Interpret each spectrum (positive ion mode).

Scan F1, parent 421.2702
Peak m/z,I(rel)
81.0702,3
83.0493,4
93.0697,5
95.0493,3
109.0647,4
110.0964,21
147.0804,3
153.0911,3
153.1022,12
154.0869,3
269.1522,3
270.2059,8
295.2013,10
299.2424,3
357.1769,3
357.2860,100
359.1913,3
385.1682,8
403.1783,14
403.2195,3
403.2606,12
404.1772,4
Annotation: Mass differences fit H2O to 403.2606. By mass alone: 153.1022 C8H13N2O+, 110.0964 C7H12N+. No formula scored well. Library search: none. Observed at 4.1 min.

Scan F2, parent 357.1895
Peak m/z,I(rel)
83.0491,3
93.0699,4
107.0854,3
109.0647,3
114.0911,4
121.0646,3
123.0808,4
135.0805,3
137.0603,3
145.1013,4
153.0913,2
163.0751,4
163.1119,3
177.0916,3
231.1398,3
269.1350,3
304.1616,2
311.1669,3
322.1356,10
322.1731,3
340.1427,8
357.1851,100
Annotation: By mass alone: 163.1119 C11H15O+, 153.0913 C9H13O2+, 145.1013 C11H13+, 135.0805 C9H11O+, 123.0808 C8H11O+, 121.0646 C8H9O+, 114.0911 C6H12NO+, 109.0647 C7H9O+, 107.0854 C8H11+, 93.0699 C7H9+, 83.0491 C5H7O+. No formula scored well. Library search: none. Observed at 4.2 min.

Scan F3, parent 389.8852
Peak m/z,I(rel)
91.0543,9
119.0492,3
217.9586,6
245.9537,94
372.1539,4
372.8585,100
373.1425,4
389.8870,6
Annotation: Mass differences fit NH3 to 372.8585. By mass alone: 91.0543 C7H7+. No formula scored well. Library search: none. Observed at 4.2 min.

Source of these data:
Source given for the study: environmental samples
Acquired on: Q Exactive
Sample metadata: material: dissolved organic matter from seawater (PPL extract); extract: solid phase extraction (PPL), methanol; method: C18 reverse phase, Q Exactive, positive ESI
Project: Lab ETNP 2017 and 2018
